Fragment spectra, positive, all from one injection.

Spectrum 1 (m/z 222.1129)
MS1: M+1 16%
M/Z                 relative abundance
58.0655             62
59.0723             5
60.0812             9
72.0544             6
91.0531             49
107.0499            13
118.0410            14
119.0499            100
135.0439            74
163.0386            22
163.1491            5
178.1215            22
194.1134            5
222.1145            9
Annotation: The ion is C12H16NO3+. A better scan would help confirm this. Observed at 171 s. CE 20.
Peaks: 222.1145: C12H16NO3+ (precursor) | 178.1215: C11H16NO+ loss of CO2 | 163.0386: C9H7O3+ loss of C3H9N | 135.0439: C8H7O2+ loss of C4H9NO | 119.0499: C8H7O+ | 118.0410: C8H6O+• | 107.0499: C7H7O+ | 60.0812: C3H10N+ | 58.0655: C3H8N+

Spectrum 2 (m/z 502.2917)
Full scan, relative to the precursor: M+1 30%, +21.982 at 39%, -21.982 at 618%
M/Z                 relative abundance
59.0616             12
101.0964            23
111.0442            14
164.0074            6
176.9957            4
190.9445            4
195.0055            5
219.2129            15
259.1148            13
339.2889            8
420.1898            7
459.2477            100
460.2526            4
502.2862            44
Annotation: Likely formula C23H46NO7P ([M+Na]+, ion C23H46NNaO7P+). Observed at 174 s. CE 20.
Peaks: 502.2862: C23H46NNaO7P+ (precursor) | 459.2477: C21H41NaO7P+ loss of C2H5N | 339.2889: C21H39O3+ | 164.0074: C2H8NNaO4P+ | 111.0442: C6H7O2+ | 101.0964: C6H13O+

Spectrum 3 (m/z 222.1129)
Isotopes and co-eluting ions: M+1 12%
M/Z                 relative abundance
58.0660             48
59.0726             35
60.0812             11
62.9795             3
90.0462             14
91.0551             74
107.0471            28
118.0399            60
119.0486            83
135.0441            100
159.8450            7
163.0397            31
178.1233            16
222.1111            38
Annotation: The ion is C12H16NO3+. A better scan would help confirm this. Observed at 167 s. CE 20.
Peaks: 222.1111: C12H16NO3+ (precursor) | 178.1233: C11H16NO+ loss of CO2 | 163.0397: C9H7O3+ loss of C3H9N | 135.0441: C8H7O2+ loss of C4H9NO | 119.0486: C8H7O+ | 91.0551: C7H7+ | 90.0462: C7H6+• | 60.0812: C3H10N+ | 58.0660: C3H8N+

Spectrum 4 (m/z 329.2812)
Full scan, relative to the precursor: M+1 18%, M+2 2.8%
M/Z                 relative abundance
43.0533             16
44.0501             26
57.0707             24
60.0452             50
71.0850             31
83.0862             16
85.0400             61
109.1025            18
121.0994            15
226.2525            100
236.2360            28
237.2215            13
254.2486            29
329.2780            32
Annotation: Precursor loses C2H5NO2 to 254.2486. Low-mass fragments fit 85.0400 C3H5N2O+, 71.0850 C5H11+, 44.0501 C2H6N+. Observed at 152 s. CE 20.

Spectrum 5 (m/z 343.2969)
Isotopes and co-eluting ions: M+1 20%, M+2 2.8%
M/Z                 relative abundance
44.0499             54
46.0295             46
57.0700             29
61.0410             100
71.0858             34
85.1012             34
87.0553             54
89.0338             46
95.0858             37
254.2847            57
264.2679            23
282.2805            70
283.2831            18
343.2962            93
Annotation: The ion is C19H39N2O3+. Observed at 174 s. CE 20.
Peaks: 343.2962: C19H39N2O3+ (precursor) | 264.2679: C18H34N+ loss of CH5NO3 | 254.2847: C17H36N+ loss of C2H3NO3 | 95.0858: C7H11+ | 89.0338: C2H5N2O2+ | 87.0553: C3H7N2O+ | 85.1012: C6H13+ | 71.0858: C5H11+ | 57.0700: C4H9+ | 46.0295: CH4NO+ | 44.0499: C2H6N+

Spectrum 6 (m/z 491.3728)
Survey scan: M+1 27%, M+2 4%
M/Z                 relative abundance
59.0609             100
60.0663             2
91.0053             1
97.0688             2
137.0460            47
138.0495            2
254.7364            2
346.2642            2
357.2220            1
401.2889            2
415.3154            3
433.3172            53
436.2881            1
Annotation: Low-mass fragments fit 137.0460 C5H5N4O+, 59.0609 C2H7N2+. Observed at 143 s. CE 20.

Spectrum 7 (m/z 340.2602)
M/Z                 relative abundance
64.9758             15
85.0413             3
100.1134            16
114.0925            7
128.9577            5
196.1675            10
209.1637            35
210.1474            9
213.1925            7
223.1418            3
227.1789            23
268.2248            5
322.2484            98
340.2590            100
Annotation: Ion formula probably C18H34N3O3+. The call may need more than this one scan. Observed at 152 s. CE 20.
Peaks: 340.2590: C18H34N3O3+ (precursor) | 322.2484: C18H32N3O2+ loss of H2O | 227.1789: C17H23+ | 209.1637: C12H21N2O+
Possible structures for C18H33N3O3 [M+H]+ (probability): O=C1CCCCCNC(=O)CCCCCNC(=O)CCCCCN1 (38%) | none of these (62%)

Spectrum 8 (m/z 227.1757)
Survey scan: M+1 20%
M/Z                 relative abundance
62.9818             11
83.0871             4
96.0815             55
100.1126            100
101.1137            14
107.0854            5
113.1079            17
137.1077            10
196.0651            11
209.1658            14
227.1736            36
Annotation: Ion formula probably C12H23N2O2+. Observed at 151 s. CE 20.
Peaks: 227.1736: C12H23N2O2+ (precursor) | 137.1077: C8H13N2+ loss of C4H10O2 | 113.1079: C6H13N2+ | 107.0854: C8H11+ | 100.1126: C6H14N+ | 96.0815: C6H10N+

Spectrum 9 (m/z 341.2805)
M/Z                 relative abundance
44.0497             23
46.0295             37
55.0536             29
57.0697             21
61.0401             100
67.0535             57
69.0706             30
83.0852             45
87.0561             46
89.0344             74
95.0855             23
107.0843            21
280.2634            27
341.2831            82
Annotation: Low-mass fragments fit 95.0855 C7H11+, 83.0852 C6H11+, 57.0697 C4H9+, 55.0536 C4H7+, 44.0497 C2H6N+. Observed at 135 s. CE 20.

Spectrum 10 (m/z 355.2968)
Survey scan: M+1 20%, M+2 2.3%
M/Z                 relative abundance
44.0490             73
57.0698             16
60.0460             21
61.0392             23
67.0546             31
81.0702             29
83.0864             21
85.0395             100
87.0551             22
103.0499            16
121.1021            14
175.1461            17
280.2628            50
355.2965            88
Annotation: Ion formula probably C20H39N2O3+. Observed at 165 s. CE 20.
Peaks: 355.2965: C20H39N2O3+ (precursor) | 280.2628: C18H34NO+ loss of C2H5NO2 | 103.0499: C3H7N2O2+ | 87.0551: C3H7N2O+ | 85.0395: C3H5N2O+ | 83.0864: C6H11+ | 81.0702: C6H9+ | 67.0546: C5H7+ | 57.0698: C4H9+ | 44.0490: C2H6N+

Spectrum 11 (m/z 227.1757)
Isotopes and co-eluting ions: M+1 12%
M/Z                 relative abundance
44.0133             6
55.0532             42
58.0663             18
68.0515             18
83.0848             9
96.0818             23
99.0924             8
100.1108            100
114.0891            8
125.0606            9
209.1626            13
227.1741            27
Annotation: The ion is C12H23N2O2+. A better scan would help confirm this. Observed at 136 s. CE 20.

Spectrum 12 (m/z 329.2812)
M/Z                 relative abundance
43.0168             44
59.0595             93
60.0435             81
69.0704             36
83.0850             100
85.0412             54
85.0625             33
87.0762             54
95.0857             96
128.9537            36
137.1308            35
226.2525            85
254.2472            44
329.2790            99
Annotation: Precursor loses C2H5NO2 to 254.2472. Low-mass fragments fit 95.0857 C7H11+, 83.0850 C6H11+, 69.0704 C5H9+. Observed at 159 s. CE 20.

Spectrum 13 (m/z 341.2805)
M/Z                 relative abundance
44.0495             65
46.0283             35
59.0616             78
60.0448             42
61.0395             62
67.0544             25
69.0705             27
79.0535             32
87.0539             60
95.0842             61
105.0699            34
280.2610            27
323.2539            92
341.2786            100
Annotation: Ion formula probably C19H37N2O3+. Observed at 140 s. CE 20.
Peaks: 341.2786: C19H37N2O3+ (precursor) | 105.0699: C8H9+ | 79.0535: C6H7+ | 69.0705: C5H9+ | 67.0544: C5H7+ | 60.0448: C2H6NO+ | 46.0283: CH4NO+ | 44.0495: C2H6N+

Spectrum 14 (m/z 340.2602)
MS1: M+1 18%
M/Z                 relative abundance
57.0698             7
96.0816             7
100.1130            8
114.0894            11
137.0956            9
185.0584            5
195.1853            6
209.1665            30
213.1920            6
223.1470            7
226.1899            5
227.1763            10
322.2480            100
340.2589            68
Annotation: Tentatively O=C1CCCCCNC(=O)CCCCCNC(=O)CCCCCN1 or a related isomer (C18H33N3O3, [M+H]+). Observed at 171 s. CE 20.
Peaks: 340.2589: C18H34N3O3+ (precursor) | 322.2480: C18H32N3O2+ loss of H2O | 195.1853: C12H23N2+ | 137.0956: C9H13O+ | 96.0816: C6H10N+ | 57.0698: C4H9+
Possible structures for C18H33N3O3 [M+H]+ (probability): O=C1CCCCCNC(=O)CCCCCNC(=O)CCCCCN1 (42%) | none of these (58%)

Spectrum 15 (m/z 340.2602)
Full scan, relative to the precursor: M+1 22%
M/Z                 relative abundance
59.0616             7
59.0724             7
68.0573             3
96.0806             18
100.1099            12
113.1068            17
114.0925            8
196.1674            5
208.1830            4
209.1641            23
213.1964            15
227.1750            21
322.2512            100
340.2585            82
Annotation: The ion is C18H34N3O3+. A better scan would help confirm this. Observed at 159 s. CE 20.

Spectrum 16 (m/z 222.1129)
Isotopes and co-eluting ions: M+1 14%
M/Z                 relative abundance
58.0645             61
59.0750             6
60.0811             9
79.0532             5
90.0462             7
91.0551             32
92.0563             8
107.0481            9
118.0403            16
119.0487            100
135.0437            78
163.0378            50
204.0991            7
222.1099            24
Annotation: The ion is C12H16NO3+. A better scan would help confirm this. Observed at 160 s. CE 20.
Peaks: 222.1099: C12H16NO3+ (precursor) | 135.0437: C8H7O2+ loss of C4H9NO | 119.0487: C8H7O+ | 118.0403: C8H6O+• | 107.0481: C7H7O+ | 91.0551: C7H7+ | 79.0532: C6H7+ | 60.0811: C3H10N+ | 58.0645: C3H8N+

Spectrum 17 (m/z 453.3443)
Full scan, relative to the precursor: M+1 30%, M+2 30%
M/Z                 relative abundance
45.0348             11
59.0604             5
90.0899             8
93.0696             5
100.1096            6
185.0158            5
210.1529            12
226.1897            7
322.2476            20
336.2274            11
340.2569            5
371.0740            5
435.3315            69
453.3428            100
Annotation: Ion formula probably C24H45N4O4+. Observed at 137 s. CE 20.
Peaks: 453.3428: C24H45N4O4+ (precursor) | 435.3315: C24H43N4O3+ loss of H2O | 336.2274: C18H30N3O3+ | 322.2476: C18H32N3O2+ | 93.0696: C7H9+ | 59.0604: C2H7N2+
Possible structures for C24H44N4O4 [M+H]+ (probability): O=C1CCCCCNC(=O)CCCCCNC(=O)CCCCCNC(=O)CCCCCN1 (39%) | O=C1CCCCC(=O)NCCCCCCNC(=O)CCCCC(=O)NCCCCCCN1 (5%) | none of these (56%)

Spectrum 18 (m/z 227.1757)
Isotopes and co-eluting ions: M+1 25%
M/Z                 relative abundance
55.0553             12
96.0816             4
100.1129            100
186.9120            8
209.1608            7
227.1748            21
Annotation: Likely formula C12H22N2O2 ([M+H]+, ion C12H23N2O2+). A better scan would help confirm this. Observed at 142 s. CE 20.
Peaks: 227.1748: C12H23N2O2+ (precursor) | 100.1129: C6H14N+
Possible structures for C12H22N2O2 [M+H]+ (probability): 1,8-diazacyclotetradecane-2,7-dione, O=C1CCCCC(=O)NCCCCCCN1 (30%) | none of these (70%)

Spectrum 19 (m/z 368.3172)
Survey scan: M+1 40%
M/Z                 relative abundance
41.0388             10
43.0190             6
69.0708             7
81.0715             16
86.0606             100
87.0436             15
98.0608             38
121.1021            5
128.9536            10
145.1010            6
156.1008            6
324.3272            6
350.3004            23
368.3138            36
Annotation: A weak lead: FA 18:1 amide of gamma-aminobutyric acid, C22H41NO3, [M+H]+. Observed at 150 s. CE 20.
Peaks: 368.3138: C22H42NO3+ (precursor) | 156.1008: C8H14NO2+ | 145.1010: C11H13+ | 98.0608: C5H8NO+ | 87.0436: C4H7O2+ | 86.0606: C4H8NO+ | 69.0708: C5H9+ | 41.0388: C3H5+

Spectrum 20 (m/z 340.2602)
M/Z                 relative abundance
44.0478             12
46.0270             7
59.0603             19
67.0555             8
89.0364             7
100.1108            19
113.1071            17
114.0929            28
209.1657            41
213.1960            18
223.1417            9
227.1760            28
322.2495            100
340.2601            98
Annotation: Ion formula probably C18H34N3O3+. The call may need more than this one scan. Observed at 140 s. CE 20.
Peaks: 340.2601: C18H34N3O3+ (precursor) | 322.2495: C18H32N3O2+ loss of H2O | 227.1760: C12H23N2O2+ | 213.1960: C12H25N2O+ | 113.1071: C6H13N2+ | 59.0603: C2H7N2+
Possible structures for C18H33N3O3 [M+H]+ (probability): O=C1CCCCCNC(=O)CCCCCNC(=O)CCCCCN1 (38%) | none of these (62%)

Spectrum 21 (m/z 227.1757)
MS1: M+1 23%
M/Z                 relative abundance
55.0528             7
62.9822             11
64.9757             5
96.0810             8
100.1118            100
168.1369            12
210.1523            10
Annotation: Likely formula C12H22N2O2 ([M+H]+, ion C12H23N2O2+). A better scan would help confirm this. Observed at 160 s. CE 20.
Peaks: 100.1118: C6H14N+ | 96.0810: C6H10N+
Possible structures for C12H22N2O2 [M+H]+ (probability): 1,8-diazacyclotetradecane-2,7-dione, O=C1CCCCC(=O)NCCCCCCN1 (30%) | none of these (70%)

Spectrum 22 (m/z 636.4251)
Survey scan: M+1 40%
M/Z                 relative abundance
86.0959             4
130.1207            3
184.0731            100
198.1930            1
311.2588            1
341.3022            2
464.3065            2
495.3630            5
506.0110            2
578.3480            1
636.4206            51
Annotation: Ion formula probably C32H63NO9P+. Observed at 170 s. CE 20.
Peaks: 636.4206: C32H63NO9P+ (precursor) | 184.0731: C5H15NO4P+
Possible structures for C32H63NO9P [M]+ (probability): CCCCCCCCCCCCCCCC(=O)OCCC(COP(=O)(O)OCC[N+](C)(C)C)OC(=O)CCCCCC=O (17%) | CCCCCC=CCC=CCCCCCCCCCC(=O)OCC(COP(=O)(O)OCC[N+](C)(C)C)OCOCCOC (4%) | none of these (79%)

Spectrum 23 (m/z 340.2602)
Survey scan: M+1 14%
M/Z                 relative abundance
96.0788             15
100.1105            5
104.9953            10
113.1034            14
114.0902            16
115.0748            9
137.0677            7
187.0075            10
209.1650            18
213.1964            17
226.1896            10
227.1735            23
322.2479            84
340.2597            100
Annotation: Likely O=C1CCCCCNC(=O)CCCCCNC(=O)CCCCCN1 (C18H33N3O3, [M+H]+). A better scan would help confirm this. Observed at 166 s. CE 20.
Peaks: 340.2597: C18H34N3O3+ (precursor) | 322.2479: C18H32N3O2+ loss of H2O | 213.1964: C12H25N2O+ | 209.1650: C12H21N2O+ | 115.0748: C6H11O2+
Possible structures for C18H33N3O3 [M+H]+ (probability): O=C1CCCCCNC(=O)CCCCCNC(=O)CCCCCN1 (71%) | none of these (29%)

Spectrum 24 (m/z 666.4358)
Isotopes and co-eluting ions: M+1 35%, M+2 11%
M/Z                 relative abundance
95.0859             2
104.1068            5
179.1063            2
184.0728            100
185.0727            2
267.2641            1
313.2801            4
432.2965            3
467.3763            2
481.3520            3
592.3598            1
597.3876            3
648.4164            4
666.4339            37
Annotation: Likely the lipid PC 25:1;O2 (C33H64NO10P, [M+H]+). Observed at 137 s. CE 20.
Peaks: 666.4339: C33H65NO10P+ (precursor) | 184.0728: C5H15NO4P+ | 104.1068: C5H14NO+

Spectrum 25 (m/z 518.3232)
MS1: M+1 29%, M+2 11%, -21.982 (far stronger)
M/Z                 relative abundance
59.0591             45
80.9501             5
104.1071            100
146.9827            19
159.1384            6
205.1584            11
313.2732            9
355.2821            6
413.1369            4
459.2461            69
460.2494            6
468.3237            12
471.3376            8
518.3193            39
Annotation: A weak lead: LPC 16:0, C24H50NO7P, [M+Na]+. Observed at 161 s. CE 20.
Peaks: 518.3193: C24H50NNaO7P+ (precursor) | 459.2461: C21H41NaO7P+ loss of C3H9N | 355.2821: C19H40NaO4+ | 313.2732: C19H37O3+ | 205.1584: C14H21O+ | 159.1384: C9H19O2+ | 104.1071: C5H14NO+

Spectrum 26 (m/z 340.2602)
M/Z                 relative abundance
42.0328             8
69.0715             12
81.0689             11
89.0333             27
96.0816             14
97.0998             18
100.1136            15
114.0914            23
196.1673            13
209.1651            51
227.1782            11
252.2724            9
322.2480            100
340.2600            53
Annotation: Ion formula probably C18H34N3O3+. The call may need more than this one scan. Observed at 135 s. CE 20.
Peaks: 340.2600: C18H34N3O3+ (precursor) | 322.2480: C18H32N3O2+ loss of H2O | 209.1651: C12H21N2O+ | 114.0914: C6H12NO+ | 96.0816: C6H10N+ | 81.0689: C6H9+ | 42.0328: C2H4N+
Possible structures for C18H33N3O3 [M+H]+ (probability): O=C1CCCCCNC(=O)CCCCCNC(=O)CCCCCN1 (38%) | none of these (62%)

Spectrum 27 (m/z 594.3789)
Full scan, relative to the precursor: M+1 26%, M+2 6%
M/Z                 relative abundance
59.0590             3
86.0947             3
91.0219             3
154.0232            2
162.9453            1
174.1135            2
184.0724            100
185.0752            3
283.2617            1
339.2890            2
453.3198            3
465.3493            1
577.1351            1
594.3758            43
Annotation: A weak lead: PC 21:1;O, C29H56NO9P, [M+H]+. Observed at 157 s. CE 20.
Peaks: 594.3758: C29H57NO9P+ (precursor) | 184.0724: C5H15NO4P+

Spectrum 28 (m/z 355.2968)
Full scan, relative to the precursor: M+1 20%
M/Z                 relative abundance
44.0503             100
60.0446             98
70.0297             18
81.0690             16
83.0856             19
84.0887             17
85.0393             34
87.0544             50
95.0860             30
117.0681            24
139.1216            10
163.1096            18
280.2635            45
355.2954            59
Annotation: Precursor loses C2H5NO2 to 280.2635. Low-mass fragments fit 95.0860 C7H11+, 85.0393 C3H5N2O+, 83.0856 C6H11+, 60.0446 C2H6NO+. Observed at 169 s. CE 20.

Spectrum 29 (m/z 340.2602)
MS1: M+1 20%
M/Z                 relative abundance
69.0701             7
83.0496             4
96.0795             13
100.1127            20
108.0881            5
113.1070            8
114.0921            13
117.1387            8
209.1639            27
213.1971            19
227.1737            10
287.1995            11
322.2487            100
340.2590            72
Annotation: Likely formula C18H33N3O3 ([M+H]+, ion C18H34N3O3+). Observed at 147 s. CE 20.
Peaks: 340.2590: C18H34N3O3+ (precursor) | 322.2487: C18H32N3O2+ loss of H2O | 209.1639: C12H21N2O+ | 117.1387: C6H17N2+ | 114.0921: C6H12NO+ | 113.1070: C6H13N2+ | 100.1127: C6H14N+ | 83.0496: C5H7O+ | 69.0701: C5H9+
Possible structures for C18H33N3O3 [M+H]+ (probability): O=C1CCCCCNC(=O)CCCCCNC(=O)CCCCCN1 (20%) | O=C1CCCCCNC(=O)CCCCC(=O)NCCCCCCN1 (in silico) (15%) | none of these (65%)

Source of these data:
Source given for the study: Mesocricetus auratus
Instrument: Agilent 6545 QTOF
Study design: Untargeted lipidomics of Syrian hamster brain across hibernation stages: torpor, arousal and euthermic control. The study uses iterative MS/MS to annotate brain lipids and re-identify a methylated lysophosphatidic acid that increases in torpor.
Sample metadata: chromatography: Reversed phase; Agilent InfinityLab Poroshell 120 EC-C18 (100 x 3mm,2.7um); material: Brain
Study: Advanced Lipidomics Using UHPLC-ESI-QTOF-MS/MS Reveals Novel Lipids in Hibernating Syrian Hamsters
Repository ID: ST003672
